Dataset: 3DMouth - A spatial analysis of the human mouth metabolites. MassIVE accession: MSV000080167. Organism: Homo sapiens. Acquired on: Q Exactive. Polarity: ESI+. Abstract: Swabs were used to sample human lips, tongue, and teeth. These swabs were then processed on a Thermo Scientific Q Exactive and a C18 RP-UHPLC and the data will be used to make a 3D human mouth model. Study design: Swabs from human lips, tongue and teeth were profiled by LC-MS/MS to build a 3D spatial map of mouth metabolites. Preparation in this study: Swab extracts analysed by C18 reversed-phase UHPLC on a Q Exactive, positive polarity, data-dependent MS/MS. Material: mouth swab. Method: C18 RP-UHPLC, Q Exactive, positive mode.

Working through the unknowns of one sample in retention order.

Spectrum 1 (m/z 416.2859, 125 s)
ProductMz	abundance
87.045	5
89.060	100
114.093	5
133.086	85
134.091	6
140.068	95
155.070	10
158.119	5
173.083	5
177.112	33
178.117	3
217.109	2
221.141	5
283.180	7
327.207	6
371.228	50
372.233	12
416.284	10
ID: C18H42NO9+; most likely C18H38O9 as [M+NH4]+. No structure assigned. Class: Organooxygen compounds. A better scan would help confirm this.
Possible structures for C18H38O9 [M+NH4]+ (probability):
- 3,6,9,12,15,18,21,24-octaoxahexacosan-1-ol, CCOCCOCCOCCOCCOCCOCCOCCOCCO, p=0.30
- none of these, p=0.70
Fragment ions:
- 416.284 = C18H42NO9+ (precursor)
- 371.228 = C16H35O9+ loss of C2H7N
- 221.141 = C10H21O5+
- 177.112 = C8H17O4+
- 158.119 = C8H16NO2+
- 133.086 = C6H13O3+
- 89.060 = C4H9O2+
- 87.045 = C4H7O2+

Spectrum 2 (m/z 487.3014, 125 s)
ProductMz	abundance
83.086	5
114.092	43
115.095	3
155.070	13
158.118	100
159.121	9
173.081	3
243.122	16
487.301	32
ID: Ranked ion formulas (unconfirmed): C24H43N2O8+, score 0.14.

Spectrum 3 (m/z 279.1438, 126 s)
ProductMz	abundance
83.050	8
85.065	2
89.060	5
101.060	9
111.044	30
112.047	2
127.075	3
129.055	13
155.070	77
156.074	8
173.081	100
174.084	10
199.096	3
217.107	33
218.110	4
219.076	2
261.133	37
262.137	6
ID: [M+H]+ of C12H22O7; a weak lead is O=C(CCCCC(=O)OCCOCCO)OCCO or something close to it. Class: Fatty Acyls.
Possible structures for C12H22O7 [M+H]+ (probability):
- O=C(CCCCC(=O)OCCOCCO)OCCO, p=0.27
- 6-[2-[2-(2-hydroxyethoxy)ethoxy]ethoxy]-6-oxohexanoic acid, O=C(O)CCCCC(=O)OCCOCCOCCO, p=0.03
- none of these, p=0.70
Fragment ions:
- 261.133 = C12H21O6+ loss of H2O
- 217.107 = C10H17O5+ loss of C2H6O2
- 129.055 = C6H9O3+
- 111.044 = C6H7O2+
- 101.060 = C5H9O2+
- 89.060 = C4H9O2+
- 83.050 = C5H7O+

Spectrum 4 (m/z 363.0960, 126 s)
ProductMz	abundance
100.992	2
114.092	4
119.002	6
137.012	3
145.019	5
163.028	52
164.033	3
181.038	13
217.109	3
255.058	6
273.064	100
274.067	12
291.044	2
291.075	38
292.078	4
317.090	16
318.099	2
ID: Ranked ion formulas (unconfirmed): C16H19N4O2S2+, score 0.12. Neutral losses: CH2O2 to 317.090.

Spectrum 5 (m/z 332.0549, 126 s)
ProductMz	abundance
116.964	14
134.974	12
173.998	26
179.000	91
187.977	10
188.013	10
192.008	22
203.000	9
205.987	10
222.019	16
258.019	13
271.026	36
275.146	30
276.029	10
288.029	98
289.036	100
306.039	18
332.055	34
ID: Probably not a sample metabolite as such: iron adduct ion, FeC12H20O7+.

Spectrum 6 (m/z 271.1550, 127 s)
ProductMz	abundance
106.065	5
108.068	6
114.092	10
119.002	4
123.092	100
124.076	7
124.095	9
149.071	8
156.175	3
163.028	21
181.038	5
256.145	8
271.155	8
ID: Best ion formula, uncertain: C15H19N4O+.
Possible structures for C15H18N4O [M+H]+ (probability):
- 1,3-bis(5-amino-2-methylphenyl)urea, Cc1ccc(N)cc1NC(=O)Nc1cc(N)ccc1C, p=0.23
- 1,3-bis(3-amino-4-methylphenyl)urea, Cc1ccc(NC(=O)Nc2ccc(C)c(N)c2)cc1N, p=0.07
- none of these, p=0.70
Fragment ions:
- 271.155 = C15H19N4O+ (precursor)
- 149.071 = C8H9N2O+
- 124.076 = C7H10NO+
- 123.092 = C7H11N2+
- 114.092 = C6H12NO+
- 106.065 = C7H8N+

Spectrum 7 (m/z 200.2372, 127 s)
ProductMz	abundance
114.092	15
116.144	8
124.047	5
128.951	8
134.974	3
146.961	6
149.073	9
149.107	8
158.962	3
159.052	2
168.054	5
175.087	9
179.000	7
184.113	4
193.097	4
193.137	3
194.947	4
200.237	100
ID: Best ion formula, uncertain: C13H30N+.

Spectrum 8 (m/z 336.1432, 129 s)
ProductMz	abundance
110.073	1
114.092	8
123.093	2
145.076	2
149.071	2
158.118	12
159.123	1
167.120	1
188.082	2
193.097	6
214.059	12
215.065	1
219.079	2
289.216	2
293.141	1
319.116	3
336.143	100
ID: Best ion formula, uncertain: C16H19N5NaO2+. This ion alone may not settle the call.
Fragment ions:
- 336.143 = C16H19N5NaO2+ (precursor)
- 319.116 = C16H16N4NaO2+ loss of NH3
- 293.141 = C15H18N4NaO+ loss of HNCO
- 214.059 = C9H9N3NaO2+
- 188.082 = C10H10N3O+
- 167.120 = C9H15N2O+
- 158.118 = C8H16NO2+
- 149.071 = C8H9N2O+
- 123.093 = C7H11N2+
- 114.092 = C6H12NO+
- 110.073 = C5H8N3+

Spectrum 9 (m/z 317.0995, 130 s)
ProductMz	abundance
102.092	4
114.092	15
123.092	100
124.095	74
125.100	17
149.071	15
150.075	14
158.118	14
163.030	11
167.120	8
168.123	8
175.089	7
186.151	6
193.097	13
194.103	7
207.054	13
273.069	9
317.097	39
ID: Ion formula C12H22KO7+; adduct and structure open. This ion alone may not settle the call. Much of the strong signal is not assigned to this ion.

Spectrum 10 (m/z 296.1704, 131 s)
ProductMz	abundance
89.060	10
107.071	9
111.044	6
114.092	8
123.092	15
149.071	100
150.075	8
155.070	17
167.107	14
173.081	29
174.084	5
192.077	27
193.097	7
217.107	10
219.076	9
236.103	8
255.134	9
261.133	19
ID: Ion formula C12H26NO7+; adduct and structure open. Much of the strong signal is not assigned to this ion.

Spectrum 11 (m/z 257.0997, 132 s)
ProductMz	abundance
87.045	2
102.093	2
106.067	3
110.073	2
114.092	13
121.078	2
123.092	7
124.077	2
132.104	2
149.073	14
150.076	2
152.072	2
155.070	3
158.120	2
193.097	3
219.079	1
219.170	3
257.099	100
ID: Best ion formula, uncertain: C10H18NaO6+. This ion alone may not settle the call.

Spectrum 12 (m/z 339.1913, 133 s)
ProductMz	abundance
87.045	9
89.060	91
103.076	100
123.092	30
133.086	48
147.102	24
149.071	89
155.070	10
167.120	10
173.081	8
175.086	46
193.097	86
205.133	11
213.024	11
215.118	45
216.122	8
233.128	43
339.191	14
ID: C17H27N2O5+; most likely C17H26N2O5 as [M+H]+. No structure assigned. A better scan would help confirm this.
Fragment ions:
- 339.191 = C17H27N2O5+ (precursor)
- 233.128 = C13H17N2O2+
- 205.133 = C12H17N2O+
- 193.097 = C10H13N2O2+
- 175.086 = C10H11N2O+
- 167.120 = C9H15N2O+
- 149.071 = C8H9N2O+
- 147.102 = C7H15O3+
- 123.092 = C7H11N2+
- 103.076 = C5H11O2+
- 87.045 = C4H7O2+

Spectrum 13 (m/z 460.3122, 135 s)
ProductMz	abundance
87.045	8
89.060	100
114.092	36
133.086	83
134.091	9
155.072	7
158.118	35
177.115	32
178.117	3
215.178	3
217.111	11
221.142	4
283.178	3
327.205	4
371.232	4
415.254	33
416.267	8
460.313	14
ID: Best ion formula, uncertain: C20H46NO10+. Class: Organooxygen compounds.
Fragment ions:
- 460.313 = C20H46NO10+ (precursor)
- 415.254 = C18H39O10+ loss of C2H7N
- 158.118 = C8H16NO2+
- 133.086 = C6H13O3+
- 89.060 = C4H9O2+
- 87.045 = C4H7O2+

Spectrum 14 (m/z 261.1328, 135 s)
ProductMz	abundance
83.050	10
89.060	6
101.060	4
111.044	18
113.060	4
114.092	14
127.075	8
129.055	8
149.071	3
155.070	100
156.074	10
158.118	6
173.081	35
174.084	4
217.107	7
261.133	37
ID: Probably not a sample metabolite as such: magnesium adduct ion, MgC12H19N3O2+.

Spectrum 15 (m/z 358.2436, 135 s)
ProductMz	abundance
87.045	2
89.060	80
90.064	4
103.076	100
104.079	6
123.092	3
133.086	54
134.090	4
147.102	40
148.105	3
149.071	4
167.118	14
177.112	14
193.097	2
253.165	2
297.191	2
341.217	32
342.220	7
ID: [M+NH4]+ of C15H32O8, probably COCCOCCOCCOCCOCCOCCOCCO. Class: Organooxygen compounds.
Possible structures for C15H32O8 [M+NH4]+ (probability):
- COCCOCCOCCOCCOCCOCCOCCO, p=0.76
- none of these, p=0.24
Fragment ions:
- 341.217 = C15H33O8+ loss of NH3
- 177.112 = C8H17O4+
- 147.102 = C7H15O3+ (piece *CCOCCOCCOC)
- 133.086 = C6H13O3+
- 103.076 = C5H11O2+ (piece *CCOCCOC)
- 89.060 = C4H9O2+
